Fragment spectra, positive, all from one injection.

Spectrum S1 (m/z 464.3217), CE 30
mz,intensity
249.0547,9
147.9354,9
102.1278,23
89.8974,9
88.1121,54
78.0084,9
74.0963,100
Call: Low-mass fragments fit 102.1278 C6H16N+, 88.1121 C5H14N+, 74.0963 C4H12N+. Tentative formulas, best first: C23H46NO8+ (73% of fragment height). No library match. The spectrum may be mixed. Eluted at 20.9 min.

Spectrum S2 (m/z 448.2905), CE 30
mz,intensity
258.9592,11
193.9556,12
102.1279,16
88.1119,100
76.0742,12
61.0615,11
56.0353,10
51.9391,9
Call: Low-mass fragments fit 102.1279 C6H16N+, 88.1119 C5H14N+. Tentative formulas, best first: C22H42NO8+ (41% of fragment height). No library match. Eluted at 20.9 min.

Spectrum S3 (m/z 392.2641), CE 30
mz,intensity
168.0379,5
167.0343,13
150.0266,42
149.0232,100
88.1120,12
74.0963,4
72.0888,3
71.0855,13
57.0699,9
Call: Tentative composition C19H38NO7+. Another ion of the same compound would help confirm this. (p = 0.76) The spectrum may be mixed. Eluted at 20.9 min.
Peak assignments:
  m/z 167.0343 C8H7O4+
  m/z 149.0232 C8H5O3+
  m/z 88.1120 C5H14N+
  m/z 71.0855 C5H11+
  m/z 57.0699 C4H9+

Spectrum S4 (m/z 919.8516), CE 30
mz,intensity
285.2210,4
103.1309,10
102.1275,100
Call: Ion formula C58H112NO6+; adduct and structure open. The selected precursor is its M+1 isotope peak. (p = 0.94). Eluted at 20.9 min.

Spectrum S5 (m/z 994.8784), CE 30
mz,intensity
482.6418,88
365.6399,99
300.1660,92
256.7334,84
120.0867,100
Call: Tentative composition C64H116NO6+. Much of the strong signal is not assigned to this ion. Eluted at 20.9 min.

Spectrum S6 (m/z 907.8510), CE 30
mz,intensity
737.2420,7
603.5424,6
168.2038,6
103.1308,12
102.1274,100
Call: Ion formula C57H112NO6+; adduct and structure open. The selected precursor is its M+1 isotope peak. (p = 0.93). Eluted at 20.9 min.

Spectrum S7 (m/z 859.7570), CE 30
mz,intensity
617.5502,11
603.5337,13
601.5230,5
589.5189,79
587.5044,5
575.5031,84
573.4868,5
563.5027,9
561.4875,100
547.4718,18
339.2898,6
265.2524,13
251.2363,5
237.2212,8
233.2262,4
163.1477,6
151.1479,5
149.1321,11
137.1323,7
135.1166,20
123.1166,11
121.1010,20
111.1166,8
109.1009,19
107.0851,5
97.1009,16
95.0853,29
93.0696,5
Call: Tentative composition C54H100NO6+. Eluted at 20.9 min.

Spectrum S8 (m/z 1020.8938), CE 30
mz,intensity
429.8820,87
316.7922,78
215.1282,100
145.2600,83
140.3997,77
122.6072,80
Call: Tentative composition C66H118NO6+. This scan alone may not settle the call. Much of the strong signal is not assigned to this ion. Eluted at 20.9 min.

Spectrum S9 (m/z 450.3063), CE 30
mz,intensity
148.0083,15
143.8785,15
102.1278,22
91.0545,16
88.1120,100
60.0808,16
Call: Tentative composition C22H44NO8+. Another ion of the same compound would help confirm this. (p = 0.63). Eluted at 20.9 min.
Peak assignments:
  m/z 102.1278 C6H16N+
  m/z 91.0545 C7H7+
  m/z 88.1120 C5H14N+
  m/z 60.0808 C3H10N+

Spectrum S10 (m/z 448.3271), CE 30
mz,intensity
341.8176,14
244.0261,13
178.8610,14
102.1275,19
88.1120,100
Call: Low-mass fragments fit 102.1275 C6H16N+, 88.1120 C5H14N+. No formula scored well. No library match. The spectrum may be mixed. Eluted at 20.9 min.

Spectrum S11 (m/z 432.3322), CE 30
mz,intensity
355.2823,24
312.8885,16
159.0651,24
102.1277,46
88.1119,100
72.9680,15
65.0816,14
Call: Tentative composition C23H46NO6+. Another ion of the same compound would help confirm this. (p = 0.53). Eluted at 20.9 min.
Peak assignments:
  m/z 159.0651 C7H11O4+
  m/z 102.1277 C6H16N+
  m/z 88.1119 C5H14N+

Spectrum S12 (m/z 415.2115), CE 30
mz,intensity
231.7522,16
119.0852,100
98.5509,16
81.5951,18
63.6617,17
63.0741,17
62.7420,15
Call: Tentative composition C24H31O6+. (p = 0.68). Eluted at 20.9 min.
Candidates, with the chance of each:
  Schizandrin, COc1cc2c(c(OC)c1OC)-c1c(cc(OC)c(OC)c1OC)CC(C)(O)C(C)C2 as [M+H-H2O]+ (0.26)
  Dimethyldibenzylidene sorbitol, Cc1ccc(C2OC3COC(c4ccc(C)c(C)c4)OC3C(C(O)CO)O2)cc1C as [M+H]+ (0.07)
  not listed (0.67)
Peak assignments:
  m/z 119.0852 C9H11+

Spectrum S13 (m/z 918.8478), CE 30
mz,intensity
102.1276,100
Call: Tentative composition C58H112NO6+. (p = 0.71). Eluted at 20.9 min.

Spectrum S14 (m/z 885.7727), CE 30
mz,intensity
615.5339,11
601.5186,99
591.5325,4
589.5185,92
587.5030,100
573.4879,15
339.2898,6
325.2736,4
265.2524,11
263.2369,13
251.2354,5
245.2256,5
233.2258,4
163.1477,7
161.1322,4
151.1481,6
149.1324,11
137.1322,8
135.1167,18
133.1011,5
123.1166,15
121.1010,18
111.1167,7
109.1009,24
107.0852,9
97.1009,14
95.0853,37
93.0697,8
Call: Tentative composition C56H102NO6+. Eluted at 20.9 min.

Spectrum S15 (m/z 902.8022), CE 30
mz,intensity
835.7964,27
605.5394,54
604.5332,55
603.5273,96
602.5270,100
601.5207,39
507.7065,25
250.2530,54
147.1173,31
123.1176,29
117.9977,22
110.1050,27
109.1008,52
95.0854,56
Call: Low-mass fragments fit 109.1008 C8H13+, 95.0854 C7H11+. No formula scored well. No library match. The spectrum may be mixed. Eluted at 20.9 min.

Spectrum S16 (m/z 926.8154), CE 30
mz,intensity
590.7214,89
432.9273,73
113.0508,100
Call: Tentative composition C59H108NO6+. This scan alone may not settle the call. Much of the strong signal is not assigned to this ion. Eluted at 20.9 min.

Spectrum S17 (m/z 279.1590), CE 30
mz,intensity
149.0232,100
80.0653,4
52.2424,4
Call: Ion formula C16H23O4+; adduct and structure open. Class: Benzene and substituted derivatives. This scan alone may not settle the call. (p = 0.98). Eluted at 20.9 min.
Candidates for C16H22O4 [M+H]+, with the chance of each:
  Diisobutyl phthalate, CC(C)COC(=O)c1ccccc1C(=O)OCC(C)C (0.23)
  Dibutyl phthalate, CCCCOC(=O)c1ccccc1C(=O)OCCCC (0.07)
  Octyl hydrogen phthalate, CCCCCCCCOC(=O)c1ccccc1C(=O)O (0.07)
  2-Methyl butyl propyl phthalate, CCCOC(=O)c1ccccc1C(=O)OCC(C)CC (0.03)
  not listed (0.60)
Peak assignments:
  m/z 149.0232 C8H5O3+

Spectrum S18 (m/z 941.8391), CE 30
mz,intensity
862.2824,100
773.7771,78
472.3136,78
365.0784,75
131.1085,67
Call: Tentative composition C60H110NO6+. The selected precursor is its M+1 isotope peak. Eluted at 20.9 min.

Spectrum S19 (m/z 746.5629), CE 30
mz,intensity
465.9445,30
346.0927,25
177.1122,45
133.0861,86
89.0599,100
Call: C37H80NO13+; most likely C37H76O13 as [M+NH4]+. No structure assigned. (p = 0.72). Eluted at 20.9 min.
Peak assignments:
  m/z 177.1122 C8H17O4+
  m/z 133.0861 C6H13O3+
  m/z 89.0599 C4H9O2+

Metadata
Sample origin: Caenorhabditis elegans
Acquired on: Thermo Orbitrap ID-X Tribrid
Sample: material: whole worms (day 1 adults); genotype: osm-8(dr170) mutant; time: day 1 adult; medium: NGM plates with OP50, 51 mM NaCl; method: positive mode lipidomics, C18; sample source: C.Elegans tissue
Study: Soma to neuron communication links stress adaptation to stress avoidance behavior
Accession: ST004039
